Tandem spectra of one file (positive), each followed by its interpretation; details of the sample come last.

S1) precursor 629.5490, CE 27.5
95.0854	100	C7H11+
71.0855	79	C5H11+
57.0702	75	C4H9+
629.5474	73	C41H73O4+ (precursor)
81.0698	72	C6H9+
109.1010	58	C8H13+
67.0543	56	C5H7+
93.0698	56	C7H9+
85.1010	55	C6H13+
97.1010	42	C7H13+
121.1009	39	C9H13+
107.0853	39	C8H11+
83.0853	36	C6H11+
79.0542	35	C6H7+
69.0700	34	C5H9+
123.1167	28	C9H15+
163.1477	23	C12H19+
341.3035	19	C21H41O3+
91.0539	18	C7H7+
135.1165	18	C10H15+
111.1164	17	C8H15+
55.0545	16	C4H7+
131.0853	14	C10H11+
119.0854	13	C9H11+
105.0698	13	C8H9+
133.1002	11	C10H13+
137.1321	10	C10H17+
267.2668	10	C18H35O+
Ion formula probably C41H73O4+. (p = 0.74). Retention time: 17.8 min.

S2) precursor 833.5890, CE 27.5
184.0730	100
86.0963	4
Probably PC 40:7, C48H82NO8P, as [M+H]+. What was isolated is the M+1 isotope of that ion. (p = 0.86). Retention time: 17.8 min.

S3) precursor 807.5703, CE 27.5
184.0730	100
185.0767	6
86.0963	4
Probably PC 38:6, C46H80NO8P, as [M+H]+. What was isolated is the M+1 isotope of that ion. (p = 0.86). Retention time: 17.9 min.

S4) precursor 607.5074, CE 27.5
279.2677	100	C19H35O+
81.0698	89	C6H9+
95.0854	75	C7H11+
67.0543	71	C5H7+
69.0336	68	C4H5O+
93.0698	64	C7H9+
97.0646	62	C6H9O+
79.0541	55	C6H7+
69.0700	50	C5H9+
121.1008	50	C9H13+
109.1010	49	C8H13+
83.0854	48	C6H11+
97.1010	40	C7H13+
107.0854	39	C8H11+
91.0541	37	C7H7+
57.0702	36	C4H9+
135.1164	31	C10H15+
119.0853	29	C9H11+
55.0547	24	C4H7+
71.0855	24	C5H11+
495.2649	22
105.0696	21	C8H9+
131.0854	20	C10H11+
117.0695	16	C9H9+
83.0491	16	C5H7O+
85.1011	15	C6H13+
133.1011	14	C10H13+
145.1010	14	C11H13+
Ion formula probably C41H67O3+. Retention time: 17.9 min.

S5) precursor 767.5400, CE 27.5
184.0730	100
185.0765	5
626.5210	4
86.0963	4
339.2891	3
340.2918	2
The ion is C43H77NO8P+. Likely class: Glycerophospholipids. What was isolated is the M+1 isotope of that ion. (p = 0.93) The spectrum may be mixed. Retention time: 17.9 min.

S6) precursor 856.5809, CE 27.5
673.5151	100
146.9815	80	C2H5NaO4P+
86.0963	47	C5H12N+
651.5332	15
797.5094	8	C45H75NaO8P+
513.2369	6	C27H39NaO6P+
95.0854	4	C7H11+
674.5218	4
184.0728	3
57.0702	3
164.9915	3
469.2698	3
71.0855	3
81.0698	2
85.1009	2
856.5808	2	C48H84NNaO8P+ (precursor)
Likely formula C48H84NO8P ([M+Na]+, ion C48H84NNaO8P+). Likely class: Glycerophospholipids. (p = 0.89). Retention time: 17.9 min.

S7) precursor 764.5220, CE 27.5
623.5020	100	C41H67O4+
95.0854	28	C7H11+
81.0698	23	C6H9+
57.0702	23	C4H9+
71.0855	22	C5H11+
109.1011	19	C8H13+
93.0698	18	C7H9+
67.0543	18	C5H7+
91.0541	18	C7H7+
184.0730	17
83.0854	15	C6H11+
79.0542	14	C6H7+
85.1012	14	C6H13+
131.0853	14	C10H11+
313.2729	14	C19H37O3+
119.0854	13	C9H11+
239.2359	12	C16H31O+
117.0698	11	C9H9+
105.0698	11	C8H9+
146.9813	11
69.0700	11	C5H9+
592.5344	10
107.0854	9	C8H11+
133.1010	9	C10H13+
145.1010	8	C11H13+
121.1008	8	C9H13+
123.1165	8	C9H15+
97.1011	8	C7H13+
The ion is C43H75NO8P+. Likely class: Glycerophospholipids. This scan alone may not settle the call. (p = 0.97). Retention time: 17.9 min.

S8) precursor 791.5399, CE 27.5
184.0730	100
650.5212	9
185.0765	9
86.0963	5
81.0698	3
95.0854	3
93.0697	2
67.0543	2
The ion is C45H77NO8P+. What was isolated is the M+1 isotope of that ion. (p = 0.98) The spectrum may be mixed. Retention time: 17.9 min.

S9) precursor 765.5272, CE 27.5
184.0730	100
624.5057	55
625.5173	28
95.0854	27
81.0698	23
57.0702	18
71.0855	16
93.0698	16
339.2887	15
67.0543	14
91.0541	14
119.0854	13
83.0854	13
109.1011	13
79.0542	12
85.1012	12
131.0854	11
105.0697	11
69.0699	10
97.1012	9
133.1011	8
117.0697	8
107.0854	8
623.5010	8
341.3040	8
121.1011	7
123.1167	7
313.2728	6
Ion formula probably C43H75NO8P+. What was isolated is the M+1 isotope of that ion. (p = 0.61). Retention time: 17.9 min.

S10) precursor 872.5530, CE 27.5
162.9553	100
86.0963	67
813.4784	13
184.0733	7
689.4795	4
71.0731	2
Precursor loses C3H9N to 813.4784. Small ions: 86.0963 C5H12N+. Retention time: 17.9 min.

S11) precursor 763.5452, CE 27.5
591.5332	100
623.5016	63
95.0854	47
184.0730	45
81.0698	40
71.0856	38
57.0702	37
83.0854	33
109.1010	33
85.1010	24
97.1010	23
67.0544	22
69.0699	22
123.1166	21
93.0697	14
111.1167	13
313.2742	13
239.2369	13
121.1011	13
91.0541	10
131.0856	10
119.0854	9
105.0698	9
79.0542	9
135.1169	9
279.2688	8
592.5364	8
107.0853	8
Small ions: 135.1169 C10H15+, 131.0856 C10H11+, 123.1166 C9H15+, 121.1011 C9H13+, 119.0854 C9H11+, 111.1167 C8H15+, 109.1010 C8H13+, 107.0853 C8H11+, 105.0698 C8H9+, 97.1010 C7H13+, 95.0854 C7H11+, 93.0697 C7H9+, 91.0541 C7H7+, 85.1010 C6H13+, 83.0854 C6H11+, 81.0698 C6H9+, 79.0542 C6H7+, 71.0856 C5H11+, 69.0699 C5H9+, 67.0544 C5H7+, 57.0702 C4H9+. Retention time: 17.9 min.

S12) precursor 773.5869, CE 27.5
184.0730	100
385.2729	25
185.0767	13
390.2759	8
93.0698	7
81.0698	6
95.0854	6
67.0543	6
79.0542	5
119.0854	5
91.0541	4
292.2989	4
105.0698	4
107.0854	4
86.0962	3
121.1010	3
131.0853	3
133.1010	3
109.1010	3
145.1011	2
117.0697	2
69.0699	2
Ion formula probably C43H83NO8P+. Retention time: 18.0 min.

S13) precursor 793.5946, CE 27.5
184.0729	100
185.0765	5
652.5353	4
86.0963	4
Probably PC O-38:6, C46H82NO7P, as [M+H]+. What was isolated is the M+1 isotope of that ion. (p = 0.83). Retention time: 18.0 min.

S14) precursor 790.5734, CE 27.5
184.0730	100
649.5175	16
95.0854	5	C7H11+
86.0963	5	C5H12N+
81.0698	4	C6H9+
93.0698	4
91.0540	4
83.0854	3
121.1012	3
67.0544	3
109.1009	3
131.0854	3
97.1010	3
79.0543	3
69.0699	3
119.0852	3
105.0699	2
135.1166	2
265.2519	2
Ion formula probably C44H82NNaO7P+. Likely class: Glycerophospholipids. Another ion of the same compound would help confirm this. (p = 0.76) The spectrum may be mixed. Retention time: 18.0 min.

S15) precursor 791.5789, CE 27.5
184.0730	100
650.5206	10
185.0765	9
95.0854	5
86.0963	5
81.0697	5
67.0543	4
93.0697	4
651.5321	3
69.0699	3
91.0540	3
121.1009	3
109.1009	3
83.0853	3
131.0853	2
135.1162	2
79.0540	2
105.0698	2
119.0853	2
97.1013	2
Probably PC O-38:7, C46H80NO7P, as [M+H]+. What was isolated is the M+1 isotope of that ion. (p = 0.85) The spectrum may be mixed. Retention time: 18.0 min.

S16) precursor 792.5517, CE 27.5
184.0729	100
651.5327	15	C43H71O4+
95.0854	6	C7H11+
81.0698	5	C6H9+
86.0962	3
67.0543	3
91.0541	3
69.0699	3
121.1009	3
93.0698	3
109.1011	3
119.0854	3
107.0854	2
83.0854	2
97.1011	2
135.1165	2
Ion formula probably C45H79NO8P+. Likely class: Glycerophospholipids. (p = 0.85) The spectrum may be mixed. Retention time: 18.0 min.

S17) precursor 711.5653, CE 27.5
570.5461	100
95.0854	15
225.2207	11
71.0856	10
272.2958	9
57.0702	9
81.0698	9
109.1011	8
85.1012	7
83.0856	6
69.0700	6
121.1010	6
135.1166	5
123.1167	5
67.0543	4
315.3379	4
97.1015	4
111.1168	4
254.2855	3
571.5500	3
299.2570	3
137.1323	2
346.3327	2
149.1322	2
Precursor loses C2H8NO4P to 570.5461. Small ions: 135.1166 C10H15+, 121.1010 C9H13+, 109.1011 C8H13+, 95.0854 C7H11+, 85.1012 C6H13+, 83.0856 C6H11+, 81.0698 C6H9+, 71.0856 C5H11+, 69.0700 C5H9+, 57.0702 C4H9+. Formula candidates: C44H75N2O5+ 0.09. Retention time: 18.0 min.

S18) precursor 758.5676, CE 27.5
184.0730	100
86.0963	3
Probably PC 34:2, C42H80NO8P, as [M+H]+. (p = 0.88). Retention time: 18.0 min.

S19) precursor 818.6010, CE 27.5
184.0730	100
86.0963	4	C5H12N+
629.5492	3
677.5494	2
Likely formula C48H84NO7P ([M+H]+, ion C48H85NO7P+). Likely class: Glycerophospholipids. (p = 0.87). Retention time: 18.0 min.

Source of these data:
Mass spectrometer: Thermo Q Exactive Orbitrap
Study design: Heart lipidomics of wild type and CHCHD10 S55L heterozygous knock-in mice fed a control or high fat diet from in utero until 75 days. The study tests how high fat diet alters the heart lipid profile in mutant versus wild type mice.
Method: positive mode
Run type: pooled QC
Sample: sample source: Heart; genotype: WT; treatment: Control Diet
Data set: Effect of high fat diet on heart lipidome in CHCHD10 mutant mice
